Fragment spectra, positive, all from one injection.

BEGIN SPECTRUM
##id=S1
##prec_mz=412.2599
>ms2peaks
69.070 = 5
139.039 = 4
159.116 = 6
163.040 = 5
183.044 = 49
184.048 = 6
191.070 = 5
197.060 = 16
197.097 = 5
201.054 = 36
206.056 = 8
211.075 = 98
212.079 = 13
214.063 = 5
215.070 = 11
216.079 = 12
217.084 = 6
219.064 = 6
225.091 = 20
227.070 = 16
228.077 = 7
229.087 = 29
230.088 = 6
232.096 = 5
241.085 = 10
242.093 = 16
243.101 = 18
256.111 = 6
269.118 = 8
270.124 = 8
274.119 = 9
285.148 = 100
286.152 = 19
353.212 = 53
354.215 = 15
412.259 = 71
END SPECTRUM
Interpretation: Tentative formulas, best first: C24H34N3O3+ (88% of fragment height). If right, neutral C24H33N3O3, [M+H]+. Assuming C24H34N3O3+: fragment formulas: 353.212 C23H29O3+, 285.148 C18H21O3+, 274.119 C14H16N3O3+, 270.124 C15H16N3O2+, 269.118 C17H17O3+, 243.101 C15H15O3+, 241.085 C15H13O3+, 232.096 C13H14NO3+, 229.087 C14H13O3+, 228.077 C12H10N3O2+, 227.070 C14H11O3+, 225.091 C15H13O2+, 215.070 C13H11O3+, 211.075 C14H11O2+, 206.056 C9H8N3O3+, 201.054 C12H9O3+, 197.097 C14H13O+, 197.060 C13H9O2+, 191.070 C11H11O3+, 183.044 C12H7O2+, 139.039 C7H7O3+, 69.070 C5H9+. Retention 690 s.

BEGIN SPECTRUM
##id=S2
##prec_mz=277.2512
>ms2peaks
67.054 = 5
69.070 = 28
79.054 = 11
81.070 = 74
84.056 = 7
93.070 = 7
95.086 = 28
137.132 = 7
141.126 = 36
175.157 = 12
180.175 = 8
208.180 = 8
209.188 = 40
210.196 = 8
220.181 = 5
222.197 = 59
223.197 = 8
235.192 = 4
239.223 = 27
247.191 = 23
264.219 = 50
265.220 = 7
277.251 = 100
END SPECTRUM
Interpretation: Losses from the precursor: C5H8 to 209.188. By mass alone: 137.132 C10H17+, 95.086 C7H11+, 93.070 C7H9+, 81.070 C6H9+, 79.054 C6H7+, 69.070 C5H9+, 67.054 C5H7+. Retention 832 s.

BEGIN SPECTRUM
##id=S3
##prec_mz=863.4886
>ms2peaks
295.202 = 8 C19H28NaO+
301.217 = 4 C20H29O2+
323.198 = 100 C20H28NaO2+
324.202 = 18
355.223 = 10 C21H32NaO3+
383.219 = 57 C22H32NaO4+
384.222 = 14
443.239 = 96 C24H36NaO6+
444.243 = 23
END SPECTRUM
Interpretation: Tentative composition C48H72NaO12+. Retention 890 s.

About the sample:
Organism or sample type: Orbicella faveolata
Acquired on: impact II
Study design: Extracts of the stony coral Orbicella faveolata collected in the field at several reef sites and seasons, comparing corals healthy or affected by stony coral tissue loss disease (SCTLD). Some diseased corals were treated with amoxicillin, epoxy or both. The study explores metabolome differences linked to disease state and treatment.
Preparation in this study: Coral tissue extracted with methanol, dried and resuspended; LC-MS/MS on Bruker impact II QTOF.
Setting: Sand
Time: Winter
Health: healthy (SCTLD absent)
Material: coral tissue extract
Data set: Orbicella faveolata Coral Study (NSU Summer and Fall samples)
